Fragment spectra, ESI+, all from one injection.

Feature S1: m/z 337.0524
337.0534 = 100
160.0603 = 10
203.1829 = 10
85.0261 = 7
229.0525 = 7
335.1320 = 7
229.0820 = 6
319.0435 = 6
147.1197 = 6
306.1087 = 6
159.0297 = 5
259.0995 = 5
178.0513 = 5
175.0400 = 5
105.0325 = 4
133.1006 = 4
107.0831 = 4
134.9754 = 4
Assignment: Tentative composition C13H14NaO9+. Eluted at 31 s.

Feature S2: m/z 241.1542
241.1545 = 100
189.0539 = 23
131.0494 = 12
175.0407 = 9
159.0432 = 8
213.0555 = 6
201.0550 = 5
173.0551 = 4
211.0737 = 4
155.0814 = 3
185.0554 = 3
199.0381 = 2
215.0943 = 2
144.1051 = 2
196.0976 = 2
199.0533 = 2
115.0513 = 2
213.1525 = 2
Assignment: Tentative composition C12H21N2O3+. This spectrum alone may not be enough to confirm it. Eluted at 31 s.

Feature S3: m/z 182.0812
136.0748 = 100 = C8H10NO+ tyrosine immonium
165.0539 = 77 = C9H9O3+
182.0819 = 41 = C9H12NO3+ (precursor)
123.0440 = 38 = C7H7O2+
119.0490 = 27 = C8H7O+
141.9580 = 23
147.0434 = 11 = C9H7O2+
152.0341 = 9 = C7H6NO3+
166.0620 = 8
163.0951 = 8
148.0475 = 7
113.9628 = 7
137.0561 = 6
177.0483 = 6
159.9736 = 6
137.0808 = 6
97.9636 = 6
155.0869 = 6
Assignment: Likely Tyrosine, NC(Cc1ccc(O)cc1)C(=O)O (C9H11NO3, [M+H]+). Class: Carboxylic acids and derivatives. Eluted at 29 s.
Possible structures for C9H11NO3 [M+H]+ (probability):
  Tyrosine, NC(Cc1ccc(O)cc1)C(=O)O (90%)
  not listed (10%)

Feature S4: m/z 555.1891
289.0897 = 100 = C10H18NaO8+
327.1584 = 25
290.0927 = 15
203.0505 = 12
328.1651 = 6
271.0985 = 5
127.0371 = 5 = C4H8NaO3+
229.0907 = 5 = C7H17O8+
297.1107 = 4
287.1124 = 4
185.0418 = 4
285.1077 = 3
259.0964 = 3
Assignment: Tentative composition C20H36NaO16+. Eluted at 32 s.

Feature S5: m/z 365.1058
365.1057 = 100 = C12H22NaO11+ (precursor)
203.0524 = 35 = C6H12NaO6+
121.0646 = 15 = C8H9O+
185.0417 = 15 = C6H10NaO5+
138.0914 = 6
85.0293 = 3
160.0746 = 2
150.0907 = 2
201.0829 = 1
231.0884 = 1
116.0693 = 1
249.0561 = 1
205.0551 = 1
229.0502 = 1
Assignment: C12H22NaO11+; most likely C12H22O11 as [M+Na]+. No structure assigned. Eluted at 20 s.

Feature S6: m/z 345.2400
116.0705 = 100
243.1722 = 87 = C15H24NaO+
125.0571 = 86 = C5H10NaO2+
81.0308 = 64 = C3H6NaO+
345.2432 = 48 = C20H34NaO3+ (precursor)
117.0745 = 23
163.1472 = 21 = C12H19+
327.1596 = 17
244.1812 = 15 = C17H24O+•
135.1144 = 14
203.1814 = 12
91.0531 = 12
328.1642 = 11
203.0322 = 10
239.0699 = 10
326.0762 = 10
133.1009 = 9 = C10H13+
271.0922 = 9
Assignment: Tentative composition C20H34NaO3+. A better scan would help confirm this. Eluted at 26 s.

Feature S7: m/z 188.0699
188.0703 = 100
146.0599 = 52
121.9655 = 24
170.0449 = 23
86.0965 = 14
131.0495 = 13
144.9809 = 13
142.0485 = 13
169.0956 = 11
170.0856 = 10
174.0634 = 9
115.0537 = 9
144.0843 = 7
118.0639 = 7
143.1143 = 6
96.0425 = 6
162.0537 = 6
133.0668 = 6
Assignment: Ion formula C11H10NO2+; adduct and structure open. A better scan would help confirm this. Eluted at 29 s.

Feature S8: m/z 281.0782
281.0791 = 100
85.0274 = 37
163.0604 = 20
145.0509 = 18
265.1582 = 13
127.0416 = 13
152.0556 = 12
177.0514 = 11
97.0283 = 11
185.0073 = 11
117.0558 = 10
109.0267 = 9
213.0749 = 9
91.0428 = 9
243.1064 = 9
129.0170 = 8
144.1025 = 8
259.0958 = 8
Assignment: Tentative composition C15H14NaO4+. A better scan would help confirm this. Eluted at 26 s.

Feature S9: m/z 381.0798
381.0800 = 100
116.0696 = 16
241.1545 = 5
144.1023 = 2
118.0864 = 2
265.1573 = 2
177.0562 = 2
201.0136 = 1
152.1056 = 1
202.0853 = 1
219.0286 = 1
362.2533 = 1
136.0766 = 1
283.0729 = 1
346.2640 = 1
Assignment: By mass alone: 144.1023 C7H14NO2+, 118.0864 C5H12NO2+, 116.0696 C5H10NO2+. Eluted at 16 s.

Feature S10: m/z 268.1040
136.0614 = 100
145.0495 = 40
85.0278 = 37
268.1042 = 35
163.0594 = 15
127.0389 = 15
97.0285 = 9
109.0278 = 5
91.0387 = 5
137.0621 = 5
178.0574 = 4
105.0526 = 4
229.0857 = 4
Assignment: Precursor loses C5H8O4 to 136.0614. By mass alone: 97.0285 C5H5O2+, 85.0278 C4H5O2+. Eluted at 34 s.

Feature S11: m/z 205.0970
188.0709 = 100 = C11H10NO2+
146.0596 = 41 = C9H8NO+
118.0665 = 16
205.0965 = 13 = C11H13N2O2+ (precursor)
144.0817 = 8
147.0651 = 7
159.0919 = 7 = C10H11N2+ tryptophan immonium
189.0721 = 7
100.0387 = 5 = C4H6NO2+
132.0840 = 5
203.1777 = 4
161.0345 = 4 = C8H5N2O2+
180.0506 = 4
121.1010 = 4 = C9H13+
86.0966 = 4
149.1321 = 4
170.0889 = 4
124.1233 = 3
Assignment: Likely Tryptophan, NC(Cc1c[nH]c2ccccc12)C(=O)O (C11H12N2O2, [M+H]+). Class: Indoles and derivatives. Eluted at 26 s.
Possible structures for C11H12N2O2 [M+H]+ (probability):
  Tryptophan, NC(Cc1c[nH]c2ccccc12)C(=O)O (80%)
  not listed (20%)

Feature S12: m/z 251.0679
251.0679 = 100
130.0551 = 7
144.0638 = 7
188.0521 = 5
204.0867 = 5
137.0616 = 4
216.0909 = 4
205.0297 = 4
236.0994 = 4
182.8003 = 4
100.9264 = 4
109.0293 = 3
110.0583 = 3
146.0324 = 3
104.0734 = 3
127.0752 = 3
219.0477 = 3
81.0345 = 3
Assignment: Tentative composition C14H12NaO3+. May be an in-source fragment. Eluted at 22 s.

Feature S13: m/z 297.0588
105.0331 = 100 = C7H5O+
231.1022 = 22
274.0525 = 19
106.0352 = 15
265.0465 = 15
99.0459 = 13
128.9833 = 9
251.0728 = 8
223.0759 = 8 = C15H11O2+
121.0652 = 7
117.0532 = 7
89.0588 = 7
242.0894 = 7
282.0776 = 7
175.0369 = 7
229.0936 = 6
255.0697 = 6
177.1248 = 5
Assignment: C17H13O3S+; most likely C17H12O3S as [M+H]+. No structure assigned. A better scan would help confirm this. Eluted at 31 s.

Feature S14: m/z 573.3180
345.2415 = 100 = C22H33O3+
349.1420 = 70
243.1722 = 44 = C15H24NaO+
327.1574 = 34
81.0307 = 29 = C3H6NaO+
125.0574 = 24 = C5H10NaO2+
346.2447 = 23
259.0932 = 16 = C13H16NaO4+
328.1640 = 12 = C18H25NaO4+•
229.0836 = 11 = C12H14NaO3+
261.0546 = 9 = C17H9O3+
271.0952 = 9 = C16H15O4+
571.1509 = 9
244.1714 = 8
183.0867 = 7 = C6H15O6+
239.0679 = 7 = C13H12NaO3+
350.1423 = 7
261.1829 = 5 = C15H26NaO2+
Assignment: Tentative composition C34H46NaO6+. Eluted at 31 s.

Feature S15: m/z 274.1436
274.1425 = 100 = C16H20NO3+ (precursor)
202.0860 = 60 = C12H12NO2+
256.1326 = 36 = C16H18NO2+
172.0753 = 21 = C11H10NO+
259.0977 = 17
203.0868 = 16
226.0844 = 16
144.0807 = 14 = C10H10N+
257.1382 = 11
143.0738 = 9
241.1085 = 7 = C15H15NO2+•
127.0363 = 7
229.0829 = 6
115.0525 = 6
173.0705 = 6
216.1032 = 6
185.0549 = 5
260.1014 = 5
Assignment: Ion formula C16H20NO3+; adduct and structure open. A better scan would help confirm this. Eluted at 33 s.
Possible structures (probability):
  Edulinine, COc1c(CC(O)C(C)(C)O)c(=O)n(C)c2ccccc12 as [M+H-H2O]+ (8%)
  C=C(C)C(O)Cc1c(OC)c2ccccc2n(C)c1=O as [M+H]+ (5%)
  not listed (87%)

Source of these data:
Organism or sample type: Citrus sinensis
MS platform: maXis 4G
Preparation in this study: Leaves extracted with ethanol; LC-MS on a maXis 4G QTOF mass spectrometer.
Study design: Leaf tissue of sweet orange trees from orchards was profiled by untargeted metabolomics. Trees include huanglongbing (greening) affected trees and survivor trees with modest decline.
Sample metadata: material: leaf; method: maXis 4G LC-MS; extract: ethanol
Study: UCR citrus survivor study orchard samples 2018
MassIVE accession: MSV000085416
